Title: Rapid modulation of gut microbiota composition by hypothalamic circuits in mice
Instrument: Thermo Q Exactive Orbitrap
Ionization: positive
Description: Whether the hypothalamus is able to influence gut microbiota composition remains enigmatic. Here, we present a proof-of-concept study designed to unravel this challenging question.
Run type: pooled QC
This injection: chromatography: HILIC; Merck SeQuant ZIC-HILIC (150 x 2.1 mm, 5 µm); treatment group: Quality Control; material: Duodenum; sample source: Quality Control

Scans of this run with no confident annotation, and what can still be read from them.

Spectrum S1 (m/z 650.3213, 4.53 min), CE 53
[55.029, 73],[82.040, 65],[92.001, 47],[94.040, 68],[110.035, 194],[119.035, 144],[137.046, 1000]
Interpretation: By mass alone: 137.046 C5H5N4O+, 119.035 C5H3N4+, 110.035 C4H4N3O+, 94.040 C4H4N3+, 82.040 C3H4N3+, 55.029 C2H3N2+. Formula candidates: C31H48N5O8S+ 0.15. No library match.

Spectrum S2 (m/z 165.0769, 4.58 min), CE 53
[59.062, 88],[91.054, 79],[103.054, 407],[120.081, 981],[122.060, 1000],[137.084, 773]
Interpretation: Ion formula C7H9N4O+; adduct and structure open. This scan alone may not settle the call.

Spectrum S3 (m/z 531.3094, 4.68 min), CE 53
[67.054, 248] [C5H7+],[79.054, 291] [C6H7+],[81.070, 260] [C6H9+],[91.054, 581] [C7H7+],[93.070, 197] [C7H9+],[95.086, 205] [C7H11+],[105.070, 583] [C8H9+],[119.086, 295] [C9H11+],[126.022, 1000] [C2H8NO3S+],[129.070, 184] [C10H9+],[159.117, 226] [C12H15+],[480.278, 813],[498.288, 541],[516.298, 745]
Interpretation: Tentative composition C26H47N2O7S+. This ion alone may not settle the call. Estimated probability 0.68.

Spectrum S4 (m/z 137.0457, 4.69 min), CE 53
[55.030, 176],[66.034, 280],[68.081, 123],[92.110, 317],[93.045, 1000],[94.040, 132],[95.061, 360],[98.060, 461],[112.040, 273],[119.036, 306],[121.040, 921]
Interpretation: Ion C5H5N4O+, likely [M+H]+ of C5H4N4O; structure open. Some main peaks are unassigned, so the spectrum may be mixed.

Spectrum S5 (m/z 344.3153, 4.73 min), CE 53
[55.055, 80] [C4H7+],[56.050, 82] [C3H6N+],[60.045, 809] [C2H6NO+],[67.054, 103] [C5H7+],[69.070, 68] [C5H9+],[79.054, 65] [C6H7+],[88.076, 126] [C4H10NO+],[89.060, 66],[92.002, 64],[282.279, 94] [C18H36NO+],[290.088, 65],[300.289, 260] [C18H38NO2+],[327.202, 125],[344.316, 1000] [precursor]
Interpretation: Tentative composition C20H42NO3+. Estimated probability 0.74.
Structure candidates for C20H41NO3 [M+H]+, most likely first: 4-(hydroxymethyl)-2-methyl-6-tetradecyl-1,3-oxazinan-5-ol, CCCCCCCCCCCCCCC1OC(C)NC(CO)C1O, p=0.07 | other, p=0.93

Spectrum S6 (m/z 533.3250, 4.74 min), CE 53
[67.054, 278] [C5H7+],[79.054, 313] [C6H7+],[81.070, 195] [C6H9+],[91.054, 577] [C7H7+],[92.000, 187] [C4N2O+•],[93.070, 249] [C7H9+],[95.085, 174] [C7H11+],[105.070, 412] [C8H9+],[119.086, 232] [C9H11+],[126.022, 1000] [C2H8NO3S+],[159.117, 242] [C12H15+],[481.282, 862],[499.292, 571],[517.302, 790]
Interpretation: [M+NH4]+ of C26H45NO7S; a weak lead is Taurocholic acid, CC(CCC(=O)NCCS(=O)(=O)O)C1CCC2C3C(O)CC4CC(O)CCC4(C)C3CC(O)C12C or something close to it. Estimated probability 0.69.
Structure candidates for C26H45NO7S [M+NH4]+, most likely first: taurohyocholic acid, CC(CCC(=O)NCCS(=O)(=O)O)C1CCC2C3C(O)C(O)C4CC(O)CCC4(C)C3CCC12C, p=0.08 | Taurocholic acid, CC(CCC(=O)NCCS(=O)(=O)O)C1CCC2C3C(O)CC4CC(O)CCC4(C)C3CC(O)C12C, p=0.05 | other, p=0.87

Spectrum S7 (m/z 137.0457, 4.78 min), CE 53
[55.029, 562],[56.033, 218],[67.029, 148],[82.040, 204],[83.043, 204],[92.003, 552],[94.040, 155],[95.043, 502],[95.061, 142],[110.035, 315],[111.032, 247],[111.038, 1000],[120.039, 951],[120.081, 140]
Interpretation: Ion C5H5N4O+, likely [M+H]+ of C5H4N4O; structure open. Some main peaks are unassigned, so the spectrum may be mixed.

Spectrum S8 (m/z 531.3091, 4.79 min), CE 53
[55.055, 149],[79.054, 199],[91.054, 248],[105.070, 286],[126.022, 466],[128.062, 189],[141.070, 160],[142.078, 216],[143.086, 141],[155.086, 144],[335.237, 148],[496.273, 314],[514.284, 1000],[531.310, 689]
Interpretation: Precursor loses NH3 to 514.284, H2O + NH3 to 496.273. Formula candidates: C26H47N2O7S+ 0.73. Top candidate: [M+NH4]+ of C26H43NO7S. Under C26H47N2O7S+: assigned ions: 514.284 C26H44NO7S+, 496.273 C26H42NO6S+, 155.086 C12H11+, 143.086 C11H11+, 141.070 C11H9+, 126.022 C2H8NO3S+, 105.070 C8H9+, 91.054 C7H7+, 79.054 C6H7+, 55.055 C4H7+. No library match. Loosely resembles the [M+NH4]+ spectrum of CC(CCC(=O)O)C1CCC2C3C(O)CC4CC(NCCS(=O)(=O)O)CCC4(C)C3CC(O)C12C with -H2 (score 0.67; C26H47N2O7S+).

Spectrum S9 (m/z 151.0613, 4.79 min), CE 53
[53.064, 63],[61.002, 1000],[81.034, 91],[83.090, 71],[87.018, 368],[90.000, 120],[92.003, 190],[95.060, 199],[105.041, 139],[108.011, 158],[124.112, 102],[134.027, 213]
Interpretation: Ion formula C6H7N4O+; adduct and structure open. This scan alone may not settle the call. Some main peaks are unassigned, so the spectrum may be mixed.

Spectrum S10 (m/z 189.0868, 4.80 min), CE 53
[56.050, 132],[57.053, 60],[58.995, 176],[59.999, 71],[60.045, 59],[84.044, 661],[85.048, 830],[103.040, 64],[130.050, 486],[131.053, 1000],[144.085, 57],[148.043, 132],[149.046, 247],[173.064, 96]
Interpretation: Ion formula C7H13N2O4+; adduct and structure open. Some main peaks are unassigned, so the spectrum may be mixed.

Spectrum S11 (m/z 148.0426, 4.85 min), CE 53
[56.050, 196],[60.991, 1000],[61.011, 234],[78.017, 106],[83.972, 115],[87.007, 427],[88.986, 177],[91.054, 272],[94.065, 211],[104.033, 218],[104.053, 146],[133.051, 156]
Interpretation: Ion formula C5H10NO2S+; adduct and structure open. This scan alone may not settle the call. Some main peaks are unassigned, so the spectrum may be mixed.

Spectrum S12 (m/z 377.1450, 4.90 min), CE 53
[69.033, 406] [C4H5O+],[91.054, 250] [C7H7+],[103.054, 395] [C8H7+],[104.057, 242],[118.065, 209] [C8H8N+],[145.076, 248] [C9H9N2+],[146.080, 256],[171.075, 210],[172.086, 557] [C10H10N3+],[173.090, 649],[216.078, 224] [C11H10N3O2+],[217.081, 418],[243.086, 649] [C11H15O6+],[244.090, 1000]
Interpretation: Ion formula C17H21N4O6+; adduct and structure open. Likely class: Pteridines and derivatives. Estimated probability 0.99.

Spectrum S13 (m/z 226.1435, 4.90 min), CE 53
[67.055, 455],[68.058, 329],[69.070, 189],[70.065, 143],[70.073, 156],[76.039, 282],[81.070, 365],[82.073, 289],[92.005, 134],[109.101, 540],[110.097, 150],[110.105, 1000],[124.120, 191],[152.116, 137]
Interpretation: Tentative composition C12H20NO3+. Some main peaks are unassigned, so the spectrum may be mixed.

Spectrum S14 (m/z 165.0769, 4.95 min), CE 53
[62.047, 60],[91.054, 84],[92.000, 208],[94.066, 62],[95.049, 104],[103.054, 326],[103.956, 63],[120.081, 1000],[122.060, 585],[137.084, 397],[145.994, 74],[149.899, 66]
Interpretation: Ion formula C7H9N4O+; adduct and structure open. This scan alone may not settle the call. Some main peaks are unassigned, so the spectrum may be mixed.

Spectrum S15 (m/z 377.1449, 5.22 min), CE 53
[69.034, 125] [C4H5O+],[72.081, 88] [C4H10N+],[91.999, 64],[92.004, 184],[103.054, 165] [C8H7+],[118.065, 111] [C8H8N+],[145.076, 73] [C9H9N2+],[171.125, 67],[172.087, 201] [C10H10N3+],[216.077, 206] [C11H10N3O2+],[243.087, 401],[273.895, 69],[347.886, 65],[377.145, 1000] [precursor]
Interpretation: [M+H]+ of C17H20N4O6; a weak lead is Riboflavin, Cc1cc2nc3c(=O)[nH]c(=O)nc-3n(CC(O)C(O)C(O)CO)c2cc1C or something close to it. Estimated probability 0.57.
Structure candidates for C17H20N4O6 [M+H]+, most likely first: Riboflavin, Cc1cc2nc3c(=O)[nH]c(=O)nc-3n(CC(O)C(O)C(O)CO)c2cc1C, p=0.33 | Cc1ccc2c(nc3c(=O)[nH]c(=O)nc-3n2CC(O)C(O)C(O)CO)c1C, p=0.06 | other, p=0.61

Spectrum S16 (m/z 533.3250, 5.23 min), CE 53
[55.055, 165] [C4H7+],[67.054, 264] [C5H7+],[79.054, 291] [C6H7+],[81.070, 241] [C6H9+],[91.054, 384] [C7H7+],[93.070, 188] [C7H9+],[105.070, 332] [C8H9+],[106.073, 158],[107.086, 152] [C8H11+],[119.086, 170] [C9H11+],[126.022, 979] [C2H8NO3S+],[481.282, 1000],[499.292, 592],[517.303, 661]
Interpretation: Tentative composition C26H49N2O7S+. Estimated probability 0.71.

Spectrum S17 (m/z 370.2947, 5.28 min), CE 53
[55.055, 38],[57.034, 69] [C3H5O+],[60.081, 101] [C3H10N+],[67.054, 30],[84.081, 31],[85.028, 1000] [C4H5O2+],[86.032, 238]
Interpretation: Ion C21H40NO4+, likely [M]+ of C21H40NO4; structure open. Likely class: Fatty Acyls. Estimated probability 0.86.

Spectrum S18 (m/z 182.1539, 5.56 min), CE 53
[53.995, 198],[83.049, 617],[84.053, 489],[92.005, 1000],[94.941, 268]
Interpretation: Tentative composition C11H20NO+. Some main peaks are unassigned, so the spectrum may be mixed.

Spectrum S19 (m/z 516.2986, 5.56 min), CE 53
[67.054, 147] [C5H7+],[79.054, 186] [C6H7+],[81.070, 176] [C6H9+],[91.054, 368] [C7H7+],[92.002, 108],[93.070, 163] [C7H9+],[95.049, 128] [C6H7O+],[105.070, 352] [C8H9+],[108.012, 92] [C2H6NO2S+],[119.086, 111] [C9H11+],[126.022, 535] [C2H8NO3S+],[463.270, 203],[481.282, 1000],[499.291, 339]
Interpretation: Ion formula C26H46NO7S+; adduct and structure open. Likely class: Steroids and steroid derivatives. Estimated probability 0.92.

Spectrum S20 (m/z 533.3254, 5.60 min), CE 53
[55.055, 173] [C4H7+],[67.054, 259] [C5H7+],[79.054, 239] [C6H7+],[81.070, 225] [C6H9+],[91.054, 448] [C7H7+],[92.058, 143],[93.070, 201] [C7H9+],[105.070, 385] [C8H9+],[106.073, 144],[119.086, 172] [C9H11+],[126.022, 951] [C2H8NO3S+],[481.281, 1000],[499.292, 560],[517.302, 645]
Interpretation: Tentative composition C26H49N2O7S+. Estimated probability 0.71.

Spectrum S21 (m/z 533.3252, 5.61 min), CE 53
[55.055, 194] [C4H7+],[67.054, 283] [C5H7+],[79.054, 286] [C6H7+],[81.070, 257] [C6H9+],[91.054, 498] [C7H7+],[93.070, 178] [C7H9+],[95.086, 174] [C7H11+],[105.070, 464] [C8H9+],[119.086, 200] [C9H11+],[126.022, 450] [C2H8NO3S+],[128.018, 452],[482.280, 1000],[500.290, 519],[518.302, 627] [C25H46N2O7S+•]
Interpretation: Tentative composition C26H49N2O7S+. Estimated probability 0.53.

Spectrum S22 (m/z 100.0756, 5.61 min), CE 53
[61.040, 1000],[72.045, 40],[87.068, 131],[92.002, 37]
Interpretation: Ion C5H10NO+, likely [M+H]+ of C5H9NO; structure open. Some main peaks are unassigned, so the spectrum may be mixed.

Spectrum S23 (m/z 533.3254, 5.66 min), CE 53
[55.055, 167] [C4H7+],[67.054, 209] [C5H7+],[79.054, 269] [C6H7+],[81.070, 238] [C6H9+],[91.054, 504] [C7H7+],[93.070, 154] [C7H9+],[95.086, 163] [C7H11+],[105.070, 411] [C8H9+],[119.086, 203] [C9H11+],[126.022, 438] [C2H8NO3S+],[128.018, 399],[482.279, 1000],[500.290, 513],[518.301, 650] [C25H46N2O7S+•]
Interpretation: Tentative composition C26H49N2O7S+. Estimated probability 0.53.

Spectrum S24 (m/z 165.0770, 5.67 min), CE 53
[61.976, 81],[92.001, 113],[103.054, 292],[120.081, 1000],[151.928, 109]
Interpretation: Ion formula C7H9N4O+; adduct and structure open. This scan alone may not settle the call. Some main peaks are unassigned, so the spectrum may be mixed.

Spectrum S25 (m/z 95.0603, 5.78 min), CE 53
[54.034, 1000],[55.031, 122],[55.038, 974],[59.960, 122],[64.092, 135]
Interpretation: Ion formula C5H7N2+; adduct and structure open. Some main peaks are unassigned, so the spectrum may be mixed.

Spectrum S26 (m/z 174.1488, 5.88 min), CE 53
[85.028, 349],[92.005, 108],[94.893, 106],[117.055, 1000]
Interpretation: Ion formula C9H20NO2+; adduct and structure open. This scan alone may not settle the call. Some main peaks are unassigned, so the spectrum may be mixed.

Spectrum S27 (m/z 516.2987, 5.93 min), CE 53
[67.054, 137] [C5H7+],[79.054, 144] [C6H7+],[81.070, 105] [C6H9+],[91.054, 269] [C7H7+],[93.070, 142] [C7H9+],[95.086, 112] [C7H11+],[105.070, 248] [C8H9+],[117.070, 115] [C9H9+],[119.086, 118] [C9H11+],[126.022, 514] [C2H8NO3S+],[131.086, 100] [C10H11+],[463.271, 173],[481.282, 1000],[499.292, 266]
Interpretation: Ion formula C26H46NO7S+; adduct and structure open. Estimated probability 0.92.

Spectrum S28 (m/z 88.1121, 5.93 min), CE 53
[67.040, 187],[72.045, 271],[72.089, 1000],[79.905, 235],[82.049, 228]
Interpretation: Tentative composition C5H14N+. Some main peaks are unassigned, so the spectrum may be mixed.

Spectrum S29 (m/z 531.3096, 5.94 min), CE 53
[91.054, 294] [C7H7+],[93.070, 121] [C7H9+],[105.070, 277] [C8H9+],[126.022, 277] [C2H8NO3S+],[129.070, 121] [C10H9+],[142.078, 129] [C11H10+•],[143.085, 127] [C11H11+],[155.085, 119] [C12H11+],[157.102, 107] [C12H13+],[169.101, 111] [C13H13+],[195.117, 115],[335.238, 129] [C24H31O+],[496.273, 132] [C26H42NO6S+],[514.283, 1000] [C26H44NO7S+]
Interpretation: Tentative composition C26H47N2O7S+. This ion alone may not settle the call. Estimated probability 0.74.
